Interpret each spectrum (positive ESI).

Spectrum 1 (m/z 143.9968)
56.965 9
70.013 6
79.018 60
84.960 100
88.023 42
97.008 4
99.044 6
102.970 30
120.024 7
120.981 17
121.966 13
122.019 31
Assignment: Likely inorganic or metal-containing ion. This scan alone may not settle the call. Retention time: 3.2 min.

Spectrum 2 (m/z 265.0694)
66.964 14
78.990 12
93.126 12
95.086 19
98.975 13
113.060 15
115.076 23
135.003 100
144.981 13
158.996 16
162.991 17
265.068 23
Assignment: Ion formula C12H10N4NaO2+; adduct and structure open. Another ion of the same compound would help confirm this. Retention time: 3.2 min.

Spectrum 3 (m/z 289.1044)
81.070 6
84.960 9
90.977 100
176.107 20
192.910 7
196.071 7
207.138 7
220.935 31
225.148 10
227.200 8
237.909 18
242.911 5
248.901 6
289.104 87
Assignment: Ion formula C14H18NaO5+; adduct and structure open. Another ion of the same compound would help confirm this. Much of the strong signal is not assigned to this ion. Retention time: 3.2 min.

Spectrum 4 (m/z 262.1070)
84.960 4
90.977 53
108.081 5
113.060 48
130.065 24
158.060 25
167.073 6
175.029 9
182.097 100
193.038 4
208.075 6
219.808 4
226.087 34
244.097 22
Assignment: Ion C14H16NO4+, likely [M+H]+ of C14H15NO4; structure open. Retention time: 3.3 min.
Peak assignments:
- 244.097 C14H14NO3+ loss of H2O
- 226.087 C14H12NO2+ loss of 2 H2O
- 208.075 C14H10NO+ loss of 3 H2O
- 182.097 C13H12N+ loss of CH4O4
- 158.060 C10H8NO+
- 130.065 C9H8N+
- 113.060 C6H9O2+
- 108.081 C7H10N+

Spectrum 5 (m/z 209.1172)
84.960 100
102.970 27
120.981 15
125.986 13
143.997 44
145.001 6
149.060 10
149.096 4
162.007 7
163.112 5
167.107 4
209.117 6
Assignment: Ion formula C12H17O3+; adduct and structure open. This scan alone may not settle the call. Much of the strong signal is not assigned to this ion. Retention time: 3.3 min.

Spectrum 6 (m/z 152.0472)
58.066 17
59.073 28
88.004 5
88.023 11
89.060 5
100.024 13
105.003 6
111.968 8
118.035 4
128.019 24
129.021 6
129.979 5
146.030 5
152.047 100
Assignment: Best ion formula, uncertain: C6H11KNO+. Another ion of the same compound would help confirm this. Retention time: 3.3 min.

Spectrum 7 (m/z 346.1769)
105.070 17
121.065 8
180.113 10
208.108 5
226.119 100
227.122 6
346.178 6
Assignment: Fragments with one fitting formula: 121.065 C8H9O+, 105.070 C8H9+. Tentative formulas, best first: C18H24N3O4+ (score 0.13, explains 80%). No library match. Retention time: 3.3 min.

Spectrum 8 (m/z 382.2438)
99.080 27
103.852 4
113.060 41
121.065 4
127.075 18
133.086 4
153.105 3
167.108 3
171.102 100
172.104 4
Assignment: Tentative formulas, best first: C17H36NO8+ (score 0.62, explains 70%). The first would be C17H32O8 as [M+NH4]+. If C17H36NO8+: fragment formulas: 171.102 C9H15O3+, 127.075 C7H11O2+, 121.065 C8H9O+, 113.060 C6H9O2+, 99.080 C6H11O+. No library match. Retention time: 3.3 min.

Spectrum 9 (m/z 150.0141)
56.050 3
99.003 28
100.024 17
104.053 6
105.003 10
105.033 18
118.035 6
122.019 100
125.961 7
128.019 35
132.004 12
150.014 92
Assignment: Losses from the precursor: H2O to 132.004, CO to 122.019. Formula: undetermined. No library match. Retention time: 3.3 min.

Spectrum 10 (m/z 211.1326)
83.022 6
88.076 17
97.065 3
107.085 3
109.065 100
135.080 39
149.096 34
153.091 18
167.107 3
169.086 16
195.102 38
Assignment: Ion C12H19O3+, likely [M+H]+ of C12H18O3; structure open. Retention time: 3.3 min.
Peak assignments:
- 195.102 C11H15O3+ loss of CH4
- 169.086 C9H13O3+ loss of C3H6
- 153.091 C9H13O2+ loss of C3H6O
- 149.096 C10H13O+ loss of C2H6O2
- 135.080 C9H11O+ loss of C3H8O2
- 109.065 C7H9O+

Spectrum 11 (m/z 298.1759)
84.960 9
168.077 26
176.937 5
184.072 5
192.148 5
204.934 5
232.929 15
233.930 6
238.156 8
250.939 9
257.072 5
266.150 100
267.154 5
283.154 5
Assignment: Losses from the precursor: CH4O to 266.150. Tentative formulas, best first: C14H24N3O4+ (score 0.18, explains 49%). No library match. Retention time: 3.3 min.

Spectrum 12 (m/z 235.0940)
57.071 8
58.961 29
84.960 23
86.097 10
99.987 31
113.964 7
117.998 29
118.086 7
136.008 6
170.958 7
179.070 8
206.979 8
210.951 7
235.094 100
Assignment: Fragments with one fitting formula: 118.086 C5H12NO2+, 86.097 C5H12N+, 57.071 C4H9+. Commonly read as 86.097 (leucine or isoleucine immonium), though other structures fit. Formula: undetermined. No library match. Retention time: 3.3 min.

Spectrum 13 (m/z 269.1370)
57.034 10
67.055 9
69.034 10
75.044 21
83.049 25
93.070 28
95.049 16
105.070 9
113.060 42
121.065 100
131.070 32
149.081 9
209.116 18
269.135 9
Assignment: Losses from the precursor: C2H4O2 to 209.116. Fragments with one fitting formula: 149.081 C6H13O4+, 131.070 C6H11O3+, 121.065 C8H9O+, 113.060 C6H9O2+, 105.070 C8H9+, 95.049 C6H7O+, 93.070 C7H9+, 83.049 C5H7O+, 75.044 C3H7O2+, 69.034 C4H5O+, 67.055 C5H7+, 57.034 C3H5O+. Tentative formulas, best first: C14H21O5+ (score 0.22, explains 91%). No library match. Retention time: 3.3 min.

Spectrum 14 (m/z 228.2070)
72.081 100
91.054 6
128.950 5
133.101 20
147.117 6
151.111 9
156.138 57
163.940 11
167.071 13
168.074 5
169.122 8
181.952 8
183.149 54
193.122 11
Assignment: Best ion formula, uncertain: C12H26N3O+. Retention time: 3.4 min.
Peak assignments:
- 183.149 C10H19N2O+ loss of C2H7N
- 156.138 C9H18NO+ loss of C3H8N2
- 91.054 C7H7+
- 72.081 C4H10N+

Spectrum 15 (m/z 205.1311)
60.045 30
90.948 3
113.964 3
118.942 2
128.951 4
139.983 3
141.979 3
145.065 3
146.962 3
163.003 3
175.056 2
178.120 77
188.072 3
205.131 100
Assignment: Ion formula C10H18N2NaO+; adduct and structure open. This scan alone may not settle the call. Retention time: 3.4 min.
Peak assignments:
- 205.131 C10H18N2NaO+ precursor
- 178.120 C9H17NNaO+ loss of HCN
- 60.045 C2H6NO+

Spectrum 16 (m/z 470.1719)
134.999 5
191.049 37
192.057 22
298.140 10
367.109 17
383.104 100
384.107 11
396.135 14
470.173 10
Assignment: Tentative formulas, best first: C25H29NO6P+ (score 0.48, explains 88%). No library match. Retention time: 3.4 min.

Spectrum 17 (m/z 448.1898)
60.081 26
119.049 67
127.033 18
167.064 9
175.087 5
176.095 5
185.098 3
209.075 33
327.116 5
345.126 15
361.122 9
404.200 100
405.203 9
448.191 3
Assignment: Losses from the precursor: CO2 to 404.200. Tentative formulas, best first: C22H30N3O5S+ (score 0.62, explains 93%). The first would be C22H29N3O5S as [M+H]+. If C22H30N3O5S+: fragment formulas: 404.200 C21H30N3O3S+, 361.122 C18H21N2O4S+, 345.126 C18H21N2O3S+, 327.116 C18H19N2O2S+, 209.075 C10H13N2OS+, 175.087 C10H11N2O+, 167.064 C8H11N2S+, 127.033 C5H7N2S+, 119.049 C8H7O+, 60.081 C3H10N+. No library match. Retention time: 3.4 min.

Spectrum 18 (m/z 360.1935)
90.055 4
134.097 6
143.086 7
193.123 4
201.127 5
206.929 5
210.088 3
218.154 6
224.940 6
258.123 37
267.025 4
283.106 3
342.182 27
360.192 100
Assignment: Best ion formula, uncertain: C19H26N3O4+. Retention time: 3.4 min.
Peak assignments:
- 360.192 C19H26N3O4+ precursor
- 342.182 C19H24N3O3+ loss of H2O
- 258.123 C14H16N3O2+
- 218.154 C14H20NO+
- 201.127 C14H17O+
- 193.123 C12H17O2+
- 143.086 C11H11+
- 134.097 C9H12N+
- 90.055 C3H8NO2+

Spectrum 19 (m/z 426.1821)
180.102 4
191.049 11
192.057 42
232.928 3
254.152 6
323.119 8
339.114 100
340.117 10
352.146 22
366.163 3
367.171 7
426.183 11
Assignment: Tentative formulas, best first: C24H29NO4P+ (score 0.30, explains 81%). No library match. Retention time: 3.4 min.

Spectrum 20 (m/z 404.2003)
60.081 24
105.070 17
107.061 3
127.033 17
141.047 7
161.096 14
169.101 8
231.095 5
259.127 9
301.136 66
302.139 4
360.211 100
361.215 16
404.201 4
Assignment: Losses from the precursor: CO2 to 360.211. Tentative formulas, best first: C21H30N3O3S+ (score 0.71, explains 85%). The first would be C21H29N3O3S as [M+H]+. If C21H30N3O3S+: peaks explained: 360.211 C20H30N3OS+, 301.136 C17H21N2OS+, 259.127 C15H19N2S+, 231.095 C13H15N2S+, 169.101 C13H13+, 161.096 C11H13O+, 141.047 C6H9N2S+, 127.033 C5H7N2S+, 105.070 C8H9+, 60.081 C3H10N+. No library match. Retention time: 3.4 min.

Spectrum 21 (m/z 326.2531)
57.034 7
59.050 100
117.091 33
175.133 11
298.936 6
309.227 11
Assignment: [M+NH4]+ of C15H32O6, probably PPG (5), CC(O)COC(C)COC(C)COC(C)COC(C)CO. Retention time: 3.4 min.
Chance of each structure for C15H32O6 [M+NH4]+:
- PPG (5), CC(O)COC(C)COC(C)COC(C)COC(C)CO, p=0.71
- OCCCOCCCOCCCOCCCOCCCO, p=0.09
- CC(O)COCC(C)OC(C)COCC(C)OC(C)CO, p=0.03
- other, p=0.17
Peak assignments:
- 309.227 C15H33O6+ loss of NH3
- 175.133 C9H19O3+
- 117.091 C6H13O2+
- 59.050 C3H7O+
- 57.034 C3H5O+

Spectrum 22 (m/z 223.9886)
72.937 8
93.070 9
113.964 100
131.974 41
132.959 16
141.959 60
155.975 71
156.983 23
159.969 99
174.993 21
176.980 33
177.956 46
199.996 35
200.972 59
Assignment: Likely inorganic or metal-containing ion. Retention time: 3.4 min.

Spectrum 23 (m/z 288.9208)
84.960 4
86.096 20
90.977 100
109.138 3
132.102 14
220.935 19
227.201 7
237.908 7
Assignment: Likely inorganic or metal-containing ion. Retention time: 3.5 min.

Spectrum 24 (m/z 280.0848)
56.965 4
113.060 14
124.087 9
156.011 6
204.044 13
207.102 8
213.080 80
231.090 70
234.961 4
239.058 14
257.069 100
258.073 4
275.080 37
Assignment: Fragments with one fitting formula: 124.087 C6H10N3+, 113.060 C6H9O2+. Formula: undetermined. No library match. Retention time: 3.5 min.

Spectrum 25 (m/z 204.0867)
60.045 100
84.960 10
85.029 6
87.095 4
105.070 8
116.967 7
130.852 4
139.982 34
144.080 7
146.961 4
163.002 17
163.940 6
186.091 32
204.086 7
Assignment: Best ion formula, uncertain: C8H14NO5+. This spectrum alone may not be enough to confirm it. Retention time: 3.5 min.
Peak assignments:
- 204.086 C8H14NO5+ precursor
- 85.029 C4H5O2+
- 60.045 C2H6NO+

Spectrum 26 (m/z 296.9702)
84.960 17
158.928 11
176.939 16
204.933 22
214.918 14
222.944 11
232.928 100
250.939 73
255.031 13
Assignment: Likely inorganic or metal-containing ion. Retention time: 3.5 min.

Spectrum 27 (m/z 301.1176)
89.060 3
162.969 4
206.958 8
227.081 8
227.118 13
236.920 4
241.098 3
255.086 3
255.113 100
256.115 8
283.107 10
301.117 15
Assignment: Ion C16H17N2O4+, likely [M+H]+ of C16H16N2O4; structure open. Retention time: 3.5 min.
Chance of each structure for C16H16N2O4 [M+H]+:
- C=CC1=C(C)C(=CC2=C(C)C(=CCC(=O)O)C(=O)N2)NC1=O (in silico), p=0.05
- C=CC1=C(C)C(=O)NC1=CC1=C(C)C(=CCC(=O)O)C(=O)N1 (in silico), p=0.05
- other, p=0.90
Peak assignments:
- 301.117 C16H17N2O4+ precursor
- 283.107 C16H15N2O3+ loss of H2O
- 255.113 C15H15N2O2+ loss of CH2O2
- 227.118 C14H15N2O+ loss of C2H2O3
- 227.081 C13H11N2O2+ loss of C3H6O2

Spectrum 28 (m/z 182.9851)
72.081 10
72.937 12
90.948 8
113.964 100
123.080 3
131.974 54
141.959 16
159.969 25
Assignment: Likely inorganic or metal-containing ion. Retention time: 3.5 min.

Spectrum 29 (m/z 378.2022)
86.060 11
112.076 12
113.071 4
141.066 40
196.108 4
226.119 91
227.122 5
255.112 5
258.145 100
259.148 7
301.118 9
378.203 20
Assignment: Tentative formulas, best first: C19H28N3O5+ (score 0.66, explains 78%). The first would be C19H27N3O5 as [M+H]+. If C19H28N3O5+: fragment formulas: 301.118 C16H17N2O4+, 258.145 C11H20N3O4+, 226.119 C10H16N3O3+, 196.108 C9H14N3O2+, 141.066 C6H9N2O2+, 113.071 C5H9N2O+, 112.076 C6H10NO+, 86.060 C4H8NO+. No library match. Retention time: 3.5 min.
